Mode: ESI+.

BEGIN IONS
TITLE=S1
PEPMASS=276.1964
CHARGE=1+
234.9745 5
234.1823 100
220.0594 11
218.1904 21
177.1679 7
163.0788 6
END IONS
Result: Tentative composition C17H26NO2+. Some main peaks are unassigned, so the spectrum may be mixed. It comes off at 0.1 min.

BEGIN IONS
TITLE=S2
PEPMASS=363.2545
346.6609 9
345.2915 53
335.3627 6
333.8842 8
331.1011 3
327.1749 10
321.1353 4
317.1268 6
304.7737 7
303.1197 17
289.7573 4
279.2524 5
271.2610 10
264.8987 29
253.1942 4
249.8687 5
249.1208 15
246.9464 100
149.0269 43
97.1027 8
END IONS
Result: Tentative composition C22H35O4+. A better scan would help confirm this. Some main peaks are unassigned, so the spectrum may be mixed. It comes off at 0.2 min.

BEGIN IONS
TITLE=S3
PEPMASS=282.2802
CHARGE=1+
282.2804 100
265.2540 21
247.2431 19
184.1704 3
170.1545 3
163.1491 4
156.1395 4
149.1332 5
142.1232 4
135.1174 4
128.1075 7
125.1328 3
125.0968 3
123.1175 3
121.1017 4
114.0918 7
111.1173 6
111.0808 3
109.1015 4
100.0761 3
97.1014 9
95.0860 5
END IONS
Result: A weak lead: FA 18:1 amide, C18H35NO, [M+H]+. It comes off at 0.2 min.
Annotated peaks: 95.0860 = C7H11+ (C11H25NO lost); 97.1014 = C7H13+ (C11H23NO lost); 100.0761 = C5H10NO+ (C13H26 lost); 109.1015 = C8H13+ (C10H23NO lost); 111.0808 = C7H11O+ (C11H25N lost); 111.1173 = C8H15+ (C10H21NO lost); 114.0918 = C6H12NO+ (C12H24 lost); 121.1017 = C9H13+ (C9H23NO lost); 123.1175 = C9H15+ (C9H21NO lost); 125.0968 = C8H13O+ (C10H23N lost); 125.1328 = C9H17+ (C9H19NO lost); 128.1075 = C7H14NO+ (C11H22 lost); 135.1174 = C10H15+ (C8H21NO lost); 142.1232 = C8H16NO+ (C10H20 lost); 149.1332 = C11H17+ (C7H19NO lost); 156.1395 = C9H18NO+ (C9H18 lost); 170.1545 = C10H20NO+ (C8H16 lost); 184.1704 = C11H22NO+ (C7H14 lost); 247.2431 = C18H31+ (H2O + NH3 lost); 265.2540 = C18H33O+ (NH3 lost); 282.2804 = precursor

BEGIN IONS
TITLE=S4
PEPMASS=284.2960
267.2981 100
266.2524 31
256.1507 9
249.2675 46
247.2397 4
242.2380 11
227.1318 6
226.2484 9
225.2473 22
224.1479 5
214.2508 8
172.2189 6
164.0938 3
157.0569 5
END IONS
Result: Tentative composition C18H38NO+. Some main peaks are unassigned, so the spectrum may be mixed. It comes off at 0.2 min.

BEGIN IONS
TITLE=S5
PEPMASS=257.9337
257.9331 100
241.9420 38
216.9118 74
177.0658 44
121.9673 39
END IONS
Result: Reads as inorganic or metal-containing ion. It comes off at 0.3 min.

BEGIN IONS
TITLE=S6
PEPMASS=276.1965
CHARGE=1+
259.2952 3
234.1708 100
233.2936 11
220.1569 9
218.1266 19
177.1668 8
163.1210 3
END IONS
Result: The ion is C17H26NO2+. A better scan would help confirm this. Some main peaks are unassigned, so the spectrum may be mixed. It comes off at 0.3 min.

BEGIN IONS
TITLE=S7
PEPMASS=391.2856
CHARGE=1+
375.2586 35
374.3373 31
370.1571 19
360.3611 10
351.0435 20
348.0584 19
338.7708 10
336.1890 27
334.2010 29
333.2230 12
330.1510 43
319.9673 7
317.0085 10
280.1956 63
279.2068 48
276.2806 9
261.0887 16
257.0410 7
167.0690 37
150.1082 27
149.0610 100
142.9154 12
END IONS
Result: Tentative composition C24H39O4+. Some main peaks are unassigned, so the spectrum may be mixed. It comes off at 0.3 min.

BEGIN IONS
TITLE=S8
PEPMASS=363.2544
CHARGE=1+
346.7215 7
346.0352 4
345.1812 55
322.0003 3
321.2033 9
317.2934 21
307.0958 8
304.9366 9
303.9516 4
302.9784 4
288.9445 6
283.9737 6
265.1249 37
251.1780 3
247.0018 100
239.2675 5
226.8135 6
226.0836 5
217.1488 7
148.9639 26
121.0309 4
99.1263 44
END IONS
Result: Tentative composition C22H35O4+. A better scan would help confirm this. Some main peaks are unassigned, so the spectrum may be mixed. It comes off at 0.3 min.

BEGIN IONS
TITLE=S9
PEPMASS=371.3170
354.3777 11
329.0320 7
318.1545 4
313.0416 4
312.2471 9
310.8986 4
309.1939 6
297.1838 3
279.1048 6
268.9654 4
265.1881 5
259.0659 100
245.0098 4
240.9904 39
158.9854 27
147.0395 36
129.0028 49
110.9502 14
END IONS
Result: Tentative composition C22H43O4+. A better scan would help confirm this. Some main peaks are unassigned, so the spectrum may be mixed. It comes off at 0.4 min.

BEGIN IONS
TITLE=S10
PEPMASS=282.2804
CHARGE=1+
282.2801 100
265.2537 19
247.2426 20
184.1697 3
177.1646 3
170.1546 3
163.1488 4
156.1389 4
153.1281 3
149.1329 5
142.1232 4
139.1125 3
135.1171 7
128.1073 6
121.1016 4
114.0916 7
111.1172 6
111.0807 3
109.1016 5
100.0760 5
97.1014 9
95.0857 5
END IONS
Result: A weak lead: FA 18:1 amide, C18H35NO, [M+H]+. It comes off at 0.4 min.
Annotated peaks: 95.0857 = C7H11+ (C11H25NO lost); 97.1014 = C7H13+ (C11H23NO lost); 100.0760 = C5H10NO+ (C13H26 lost); 109.1016 = C8H13+ (C10H23NO lost); 111.0807 = C7H11O+ (C11H25N lost); 111.1172 = C8H15+ (C10H21NO lost); 114.0916 = C6H12NO+ (C12H24 lost); 121.1016 = C9H13+ (C9H23NO lost); 128.1073 = C7H14NO+ (C11H22 lost); 135.1171 = C10H15+ (C8H21NO lost); 139.1125 = C9H15O+ (C9H21N lost); 142.1232 = C8H16NO+ (C10H20 lost); 149.1329 = C11H17+ (C7H19NO lost); 153.1281 = C10H17O+ (C8H19N lost); 156.1389 = C9H18NO+ (C9H18 lost); 170.1546 = C10H20NO+ (C8H16 lost); 184.1697 = C11H22NO+ (C7H14 lost); 247.2426 = C18H31+ (H2O + NH3 lost); 265.2537 = C18H33O+ (NH3 lost); 282.2801 = precursor

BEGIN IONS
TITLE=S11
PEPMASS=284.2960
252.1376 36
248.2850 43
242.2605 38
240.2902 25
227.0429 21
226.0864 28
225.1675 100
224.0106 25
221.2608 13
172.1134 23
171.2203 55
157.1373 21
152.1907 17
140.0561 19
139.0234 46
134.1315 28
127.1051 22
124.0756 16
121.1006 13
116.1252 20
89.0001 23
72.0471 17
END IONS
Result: Tentative composition C18H38NO+. Some main peaks are unassigned, so the spectrum may be mixed. It comes off at 0.4 min.

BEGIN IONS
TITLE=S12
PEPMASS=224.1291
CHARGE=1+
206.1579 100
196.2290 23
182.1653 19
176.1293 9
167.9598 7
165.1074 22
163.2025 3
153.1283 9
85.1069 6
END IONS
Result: Tentative composition C12H18NO3+. A better scan would help confirm this. Some main peaks are unassigned, so the spectrum may be mixed. It comes off at 0.4 min.

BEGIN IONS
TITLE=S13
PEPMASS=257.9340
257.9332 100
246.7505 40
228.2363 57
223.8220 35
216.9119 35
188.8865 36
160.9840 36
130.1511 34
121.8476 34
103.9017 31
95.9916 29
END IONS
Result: Reads as inorganic or metal-containing ion. It comes off at 0.4 min.

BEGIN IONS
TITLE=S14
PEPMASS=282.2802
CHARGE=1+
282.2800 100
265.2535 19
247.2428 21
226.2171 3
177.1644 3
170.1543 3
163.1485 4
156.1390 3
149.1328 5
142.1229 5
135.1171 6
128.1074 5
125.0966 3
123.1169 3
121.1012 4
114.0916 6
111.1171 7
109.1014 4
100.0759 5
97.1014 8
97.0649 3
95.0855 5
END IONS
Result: A weak lead: FA 18:1 amide, C18H35NO, [M+H]+. It comes off at 0.6 min.
Annotated peaks: 95.0855 = C7H11+ (C11H25NO lost); 97.0649 = C6H9O+ (C12H27N lost); 97.1014 = C7H13+ (C11H23NO lost); 100.0759 = C5H10NO+ (C13H26 lost); 109.1014 = C8H13+ (C10H23NO lost); 111.1171 = C8H15+ (C10H21NO lost); 114.0916 = C6H12NO+ (C12H24 lost); 121.1012 = C9H13+ (C9H23NO lost); 123.1169 = C9H15+ (C9H21NO lost); 125.0966 = C8H13O+ (C10H23N lost); 128.1074 = C7H14NO+ (C11H22 lost); 135.1171 = C10H15+ (C8H21NO lost); 142.1229 = C8H16NO+ (C10H20 lost); 149.1328 = C11H17+ (C7H19NO lost); 156.1390 = C9H18NO+ (C9H18 lost); 170.1543 = C10H20NO+ (C8H16 lost); 226.2171 = C14H28NO+ (C4H8 lost); 247.2428 = C18H31+ (H2O + NH3 lost); 265.2535 = C18H33O+ (NH3 lost); 282.2800 = precursor

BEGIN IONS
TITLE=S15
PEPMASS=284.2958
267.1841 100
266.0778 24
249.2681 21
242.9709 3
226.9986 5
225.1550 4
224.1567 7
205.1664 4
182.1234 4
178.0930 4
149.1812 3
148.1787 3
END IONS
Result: Tentative composition C18H38NO+. Some main peaks are unassigned, so the spectrum may be mixed. It comes off at 0.6 min.

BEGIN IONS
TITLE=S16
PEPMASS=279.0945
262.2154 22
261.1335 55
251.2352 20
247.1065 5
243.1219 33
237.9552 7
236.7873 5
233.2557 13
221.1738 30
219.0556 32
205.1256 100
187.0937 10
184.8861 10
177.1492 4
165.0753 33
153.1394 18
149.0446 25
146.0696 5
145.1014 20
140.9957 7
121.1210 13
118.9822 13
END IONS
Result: Tentative composition C19H16Cl+. Some main peaks are unassigned, so the spectrum may be mixed. It comes off at 0.7 min.

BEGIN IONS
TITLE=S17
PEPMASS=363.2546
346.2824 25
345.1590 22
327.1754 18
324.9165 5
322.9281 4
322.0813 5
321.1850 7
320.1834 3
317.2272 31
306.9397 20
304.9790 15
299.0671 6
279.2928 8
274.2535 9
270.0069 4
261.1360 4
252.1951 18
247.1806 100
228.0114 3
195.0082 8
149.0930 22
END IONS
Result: Tentative composition C22H35O4+. A better scan would help confirm this. Some main peaks are unassigned, so the spectrum may be mixed. It comes off at 0.7 min.

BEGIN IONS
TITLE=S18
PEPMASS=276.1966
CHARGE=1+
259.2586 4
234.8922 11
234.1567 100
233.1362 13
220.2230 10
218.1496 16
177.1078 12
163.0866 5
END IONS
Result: Tentative composition C17H26NO2+. Some main peaks are unassigned, so the spectrum may be mixed. It comes off at 0.8 min.

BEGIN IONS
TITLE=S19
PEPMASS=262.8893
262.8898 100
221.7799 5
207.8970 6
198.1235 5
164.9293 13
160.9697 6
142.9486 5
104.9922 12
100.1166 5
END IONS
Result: Reads as inorganic or metal-containing ion. It comes off at 0.8 min.

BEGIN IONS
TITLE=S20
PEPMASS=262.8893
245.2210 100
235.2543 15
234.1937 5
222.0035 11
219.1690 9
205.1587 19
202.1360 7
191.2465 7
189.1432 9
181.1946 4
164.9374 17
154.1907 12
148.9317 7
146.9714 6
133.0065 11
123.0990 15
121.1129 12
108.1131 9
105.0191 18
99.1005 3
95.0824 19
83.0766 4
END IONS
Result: Reads as inorganic or metal-containing ion. A better scan would help confirm this. It comes off at 0.8 min.

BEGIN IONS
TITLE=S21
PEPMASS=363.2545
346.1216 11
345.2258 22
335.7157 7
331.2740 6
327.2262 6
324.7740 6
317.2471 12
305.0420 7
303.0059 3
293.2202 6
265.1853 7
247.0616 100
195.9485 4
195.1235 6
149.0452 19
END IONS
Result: Tentative composition C22H35O4+. A better scan would help confirm this. Some main peaks are unassigned, so the spectrum may be mixed. It comes off at 0.9 min.

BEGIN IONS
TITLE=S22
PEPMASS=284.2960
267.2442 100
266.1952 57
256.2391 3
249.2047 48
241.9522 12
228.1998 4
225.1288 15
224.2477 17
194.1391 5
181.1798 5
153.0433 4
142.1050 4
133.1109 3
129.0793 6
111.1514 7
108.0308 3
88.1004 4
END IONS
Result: Tentative composition C18H38NO+. Some main peaks are unassigned, so the spectrum may be mixed. It comes off at 0.9 min.

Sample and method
Organism or sample type: Homo sapiens
Mass spectrometer: LTQ Orbitrap Velos
This injection: treatment: SARS-CoV-2 infection (USA-WA1/2020); strain: HEK293T-ACE2; material: cells
Data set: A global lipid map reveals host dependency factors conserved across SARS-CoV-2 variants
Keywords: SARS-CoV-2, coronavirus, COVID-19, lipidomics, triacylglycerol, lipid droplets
